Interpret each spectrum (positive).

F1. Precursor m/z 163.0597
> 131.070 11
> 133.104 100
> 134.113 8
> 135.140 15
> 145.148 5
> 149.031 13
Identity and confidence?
Best ion formula, uncertain: C6H11O5+. A better scan would help confirm this. Much of the strong signal is not assigned to this ion. RT = 647 s

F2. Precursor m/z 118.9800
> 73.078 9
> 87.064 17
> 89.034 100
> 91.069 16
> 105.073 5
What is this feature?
Reads as inorganic or metal-containing ion. A better scan would help confirm this. RT = 647 s

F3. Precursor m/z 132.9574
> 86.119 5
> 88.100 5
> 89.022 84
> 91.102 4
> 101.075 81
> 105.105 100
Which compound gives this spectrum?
Reads as inorganic or metal-containing ion. A better scan would help confirm this. RT = 647 s

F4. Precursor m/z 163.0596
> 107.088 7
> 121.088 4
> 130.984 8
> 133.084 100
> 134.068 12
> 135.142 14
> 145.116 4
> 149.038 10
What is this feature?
Best ion formula, uncertain: C6H11O5+. A better scan would help confirm this. Much of the strong signal is not assigned to this ion. RT = 648 s

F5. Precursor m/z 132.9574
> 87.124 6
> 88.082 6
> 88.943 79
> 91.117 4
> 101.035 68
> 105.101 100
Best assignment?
Reads as inorganic or metal-containing ion. A better scan would help confirm this. RT = 648 s

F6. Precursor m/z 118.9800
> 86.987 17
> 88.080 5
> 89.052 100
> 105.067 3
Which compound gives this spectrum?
Reads as inorganic or metal-containing ion. A better scan would help confirm this. RT = 648 s

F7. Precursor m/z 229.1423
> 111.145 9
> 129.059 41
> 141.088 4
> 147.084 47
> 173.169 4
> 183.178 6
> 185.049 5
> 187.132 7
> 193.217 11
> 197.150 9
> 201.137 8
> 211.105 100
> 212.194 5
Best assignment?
Best ion formula, uncertain: C12H21O4+. A better scan would help confirm this. Much of the strong signal is not assigned to this ion. RT = 648 s

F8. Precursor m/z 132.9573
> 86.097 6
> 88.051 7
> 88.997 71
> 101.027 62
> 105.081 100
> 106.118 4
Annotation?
Reads as inorganic or metal-containing ion. A better scan would help confirm this. RT = 649 s

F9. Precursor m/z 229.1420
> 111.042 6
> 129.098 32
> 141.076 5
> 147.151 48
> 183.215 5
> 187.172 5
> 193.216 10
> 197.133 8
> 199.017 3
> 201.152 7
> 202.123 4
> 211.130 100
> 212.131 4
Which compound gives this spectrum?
Best ion formula, uncertain: C12H21O4+. A better scan would help confirm this. RT = 649 s

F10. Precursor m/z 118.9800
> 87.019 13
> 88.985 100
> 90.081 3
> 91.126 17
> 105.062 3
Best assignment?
Reads as inorganic or metal-containing ion. A better scan would help confirm this. RT = 649 s

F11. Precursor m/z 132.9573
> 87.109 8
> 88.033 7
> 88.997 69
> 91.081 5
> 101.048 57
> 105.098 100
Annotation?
Reads as inorganic or metal-containing ion. A better scan would help confirm this. RT = 650 s

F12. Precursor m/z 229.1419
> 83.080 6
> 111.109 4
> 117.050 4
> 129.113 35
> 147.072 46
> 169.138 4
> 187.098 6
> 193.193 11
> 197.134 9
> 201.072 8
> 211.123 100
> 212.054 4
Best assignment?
Best ion formula, uncertain: C12H21O4+. A better scan would help confirm this. Much of the strong signal is not assigned to this ion. RT = 650 s

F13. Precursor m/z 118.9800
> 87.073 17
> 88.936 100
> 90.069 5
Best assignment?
Reads as inorganic or metal-containing ion. A better scan would help confirm this. RT = 650 s

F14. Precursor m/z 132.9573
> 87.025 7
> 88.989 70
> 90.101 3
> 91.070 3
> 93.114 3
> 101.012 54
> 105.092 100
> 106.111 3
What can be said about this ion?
Reads as inorganic or metal-containing ion. A better scan would help confirm this. RT = 651 s

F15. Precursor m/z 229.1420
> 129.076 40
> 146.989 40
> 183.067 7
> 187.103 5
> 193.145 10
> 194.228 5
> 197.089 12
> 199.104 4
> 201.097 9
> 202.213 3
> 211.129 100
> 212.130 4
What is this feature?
Best ion formula, uncertain: C12H21O4+. A better scan would help confirm this. RT = 651 s

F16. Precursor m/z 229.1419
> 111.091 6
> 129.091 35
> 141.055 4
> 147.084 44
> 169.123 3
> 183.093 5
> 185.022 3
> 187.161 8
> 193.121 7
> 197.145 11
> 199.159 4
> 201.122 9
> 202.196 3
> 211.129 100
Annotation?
Best ion formula, uncertain: C12H21O4+. A better scan would help confirm this. RT = 652 s

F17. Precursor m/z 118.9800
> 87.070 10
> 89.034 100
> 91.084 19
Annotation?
Reads as inorganic or metal-containing ion. A better scan would help confirm this. RT = 652 s

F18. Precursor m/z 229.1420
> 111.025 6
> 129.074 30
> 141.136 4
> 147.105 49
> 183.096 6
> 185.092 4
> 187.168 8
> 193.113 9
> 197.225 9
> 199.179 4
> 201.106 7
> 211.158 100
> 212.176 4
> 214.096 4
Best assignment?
Best ion formula, uncertain: C12H21O4+. A better scan would help confirm this. Much of the strong signal is not assigned to this ion. RT = 653 s

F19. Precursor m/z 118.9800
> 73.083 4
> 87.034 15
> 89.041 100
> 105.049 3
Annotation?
Reads as inorganic or metal-containing ion. A better scan would help confirm this. RT = 653 s

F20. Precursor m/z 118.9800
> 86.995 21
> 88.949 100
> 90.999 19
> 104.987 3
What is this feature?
Reads as inorganic or metal-containing ion. A better scan would help confirm this. RT = 654 s

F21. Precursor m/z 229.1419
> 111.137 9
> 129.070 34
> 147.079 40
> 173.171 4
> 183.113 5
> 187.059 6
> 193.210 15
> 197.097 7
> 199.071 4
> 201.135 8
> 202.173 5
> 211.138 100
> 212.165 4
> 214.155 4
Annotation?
Best ion formula, uncertain: C12H21O4+. A better scan would help confirm this. Much of the strong signal is not assigned to this ion. RT = 654 s

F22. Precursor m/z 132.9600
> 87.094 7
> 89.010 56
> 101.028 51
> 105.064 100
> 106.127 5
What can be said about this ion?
Reads as inorganic or metal-containing ion. A better scan would help confirm this. RT = 655 s

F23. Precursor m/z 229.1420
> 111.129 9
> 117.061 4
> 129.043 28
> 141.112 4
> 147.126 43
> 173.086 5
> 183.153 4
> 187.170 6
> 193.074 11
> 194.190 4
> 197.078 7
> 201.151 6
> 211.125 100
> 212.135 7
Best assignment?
Best ion formula, uncertain: C12H21O4+. A better scan would help confirm this. Much of the strong signal is not assigned to this ion. RT = 655 s

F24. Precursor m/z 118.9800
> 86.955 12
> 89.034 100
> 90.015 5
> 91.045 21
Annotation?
Reads as inorganic or metal-containing ion. A better scan would help confirm this. RT = 655 s

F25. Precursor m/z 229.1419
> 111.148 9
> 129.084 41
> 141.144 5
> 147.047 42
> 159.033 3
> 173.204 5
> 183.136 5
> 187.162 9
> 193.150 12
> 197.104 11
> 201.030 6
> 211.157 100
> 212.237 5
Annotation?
Best ion formula, uncertain: C12H21O4+. A better scan would help confirm this. Much of the strong signal is not assigned to this ion. RT = 656 s

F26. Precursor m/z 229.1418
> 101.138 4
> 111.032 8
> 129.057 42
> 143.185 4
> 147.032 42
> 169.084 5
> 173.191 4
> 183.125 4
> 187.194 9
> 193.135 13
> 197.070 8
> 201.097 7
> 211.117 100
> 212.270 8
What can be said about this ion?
Best ion formula, uncertain: C12H21O4+. A better scan would help confirm this. Much of the strong signal is not assigned to this ion. RT = 656 s

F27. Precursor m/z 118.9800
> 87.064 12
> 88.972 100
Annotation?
Reads as inorganic or metal-containing ion. A better scan would help confirm this. RT = 657 s

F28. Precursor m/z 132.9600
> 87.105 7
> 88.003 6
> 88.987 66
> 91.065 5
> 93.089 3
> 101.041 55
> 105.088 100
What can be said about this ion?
Reads as inorganic or metal-containing ion. A better scan would help confirm this. RT = 657 s

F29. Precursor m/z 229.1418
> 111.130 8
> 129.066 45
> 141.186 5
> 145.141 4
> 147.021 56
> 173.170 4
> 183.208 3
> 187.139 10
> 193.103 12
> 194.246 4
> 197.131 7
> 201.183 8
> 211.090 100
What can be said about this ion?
Best ion formula, uncertain: C12H21O4+. A better scan would help confirm this. Much of the strong signal is not assigned to this ion. RT = 657 s

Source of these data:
Sample origin: Homo sapiens
Mass spectrometer: LTQ Orbitrap Velos (Thermo Scientific)
Material: maternal plasma
Data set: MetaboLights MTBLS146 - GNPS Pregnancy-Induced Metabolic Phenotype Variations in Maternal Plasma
Tags: Homo sapiens
